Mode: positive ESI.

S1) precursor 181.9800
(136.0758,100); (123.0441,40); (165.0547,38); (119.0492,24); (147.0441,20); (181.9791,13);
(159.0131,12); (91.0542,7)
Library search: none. Formula: undetermined. Observed at 0.3 min.

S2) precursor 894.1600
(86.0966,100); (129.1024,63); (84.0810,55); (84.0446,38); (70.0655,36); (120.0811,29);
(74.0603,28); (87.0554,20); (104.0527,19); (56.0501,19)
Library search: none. Formula: undetermined. Small ions: 129.1024 C6H13N2O+, 120.0811 C8H10N+, 87.0554 C3H7N2O+, 86.0966 C5H12N+, 84.0810 C5H10N+, 84.0446 C4H6NO+, 74.0603 C3H8NO+, 70.0655 C4H8N+, 56.0501 C3H6N+. Commonly read as 120.0811 (phenylalanine immonium), 86.0966 (leucine or isoleucine immonium), 84.0810 (lysine or pipecolate immonium), though other structures fit. Observed at 4.1 min.

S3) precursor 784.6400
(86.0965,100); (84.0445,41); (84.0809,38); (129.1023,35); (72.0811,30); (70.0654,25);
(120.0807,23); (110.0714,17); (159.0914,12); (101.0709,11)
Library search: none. Formula: undetermined. Small ions: 159.0914 C10H11N2+, 129.1023 C6H13N2O+, 120.0807 C8H10N+, 110.0714 C5H8N3+, 101.0709 C4H9N2O+, 86.0965 C5H12N+, 84.0809 C5H10N+, 84.0445 C4H6NO+, 72.0811 C4H10N+, 70.0654 C4H8N+. Commonly read as 120.0807 (phenylalanine immonium), 110.0714 (histidine immonium), 86.0965 (leucine or isoleucine immonium), though other structures fit. Observed at 4.6 min.

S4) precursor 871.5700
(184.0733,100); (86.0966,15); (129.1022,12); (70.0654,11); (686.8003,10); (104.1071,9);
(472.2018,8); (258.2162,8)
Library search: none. Formula: undetermined. Small ions: 129.1022 C6H13N2O+, 104.1071 C5H14NO+, 86.0966 C5H12N+, 70.0654 C4H8N+. Observed at 6.9 min.

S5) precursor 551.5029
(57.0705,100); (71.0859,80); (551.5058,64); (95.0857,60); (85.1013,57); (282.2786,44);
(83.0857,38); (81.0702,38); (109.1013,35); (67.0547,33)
Tentative composition C35H67O4+. Observed at 9.5 min.
Peak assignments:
- 57.0705 C4H9+
- 67.0547 C5H7+
- 71.0859 C5H11+
- 81.0702 C6H9+
- 83.0857 C6H11+
- 85.1013 C6H13+
- 95.0857 C7H11+
- 109.1013 C8H13+
- 551.5058 precursor

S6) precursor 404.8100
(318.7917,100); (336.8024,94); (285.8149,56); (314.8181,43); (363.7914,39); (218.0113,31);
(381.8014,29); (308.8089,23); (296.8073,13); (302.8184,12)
Likely inorganic or metal-containing ion. Observed at 12.1 min.

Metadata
Source: Mus musculus
Mass spectrometer: Q Exactive
Preparation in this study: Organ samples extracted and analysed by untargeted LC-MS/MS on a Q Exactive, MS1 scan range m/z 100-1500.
This injection: sex: female
Study: ABX 3D Mouse Plates 22-28
Keywords: 3DMouse
Accession: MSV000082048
